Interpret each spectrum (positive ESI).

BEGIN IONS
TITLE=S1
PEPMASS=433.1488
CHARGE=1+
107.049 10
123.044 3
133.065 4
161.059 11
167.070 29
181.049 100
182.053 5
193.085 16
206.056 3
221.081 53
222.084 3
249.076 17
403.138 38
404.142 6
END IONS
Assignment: Likely formula C22H24O9 ([M+H]+, ion C22H25O9+). (p = 0.86). Elutes at 2.8 min.
Peaks: 107.049: C7H7O+ | 161.059: C10H9O2+ | 167.070: C9H11O3+ | 181.049: C9H9O4+ | 193.085: C11H13O3+ | 221.081: C12H13O4+ | 249.076: C13H13O5+ (C9H12O4 lost) | 403.138: C21H23O8+ (CH2O lost)
Ranked candidates for C22H24O9 [M+H]+: C=C(C(=O)c1cc(OC)c(O)c(OC)c1)C(CO)C(=O)c1cc(OC)c(O)c(OC)c1: 18% | COc1cc(C2OC(=O)C3C(c4cc(OC)c(O)c(OC)c4)OCC23)cc(OC)c1O (in silico): 9% | other: 73%

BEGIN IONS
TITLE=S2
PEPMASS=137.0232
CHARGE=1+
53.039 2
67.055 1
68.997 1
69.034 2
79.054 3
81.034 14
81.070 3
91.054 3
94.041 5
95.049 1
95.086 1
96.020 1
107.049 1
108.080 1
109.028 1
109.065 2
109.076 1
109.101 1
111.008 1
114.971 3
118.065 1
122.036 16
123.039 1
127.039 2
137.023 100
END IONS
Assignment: Tentative composition C7H5O3+. Elutes at 2.8 min.

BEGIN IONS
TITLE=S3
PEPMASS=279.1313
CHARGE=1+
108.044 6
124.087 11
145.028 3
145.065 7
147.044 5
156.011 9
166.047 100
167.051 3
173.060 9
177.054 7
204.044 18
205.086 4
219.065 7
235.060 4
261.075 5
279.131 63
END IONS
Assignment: Tentative composition C12H20N2NaO4+. (p = 0.53). Elutes at 2.8 min.
Peaks: 108.044: C6H6NO+ (C6H14NNaO3 lost) | 145.065: C10H9O+ (C2H11N2NaO3 lost) | 147.044: C9H7O2+ (C3H13N2NaO2 lost) | 166.047: C6H9NNaO3+ (C6H11NO lost) | 173.060: C11H9O2+ (CH11N2NaO2 lost) | 177.054: C10H9O3+ (C2H11N2NaO lost) | 279.131: C12H20N2NaO4+ (precursor)

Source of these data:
Source given for the study: C57BL/6N
Instrument: Q Exactive
Time: necropsy
Material: rodent bedding
Latitude and longitude as deposited: 42.06 N, 87.67 W
Method: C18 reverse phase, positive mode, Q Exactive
Extract: methanol-water (1:1)
Dataset: ONR Primary - Stool
Tags: sleep, GNPS, ONR, Stool, Metabolomics
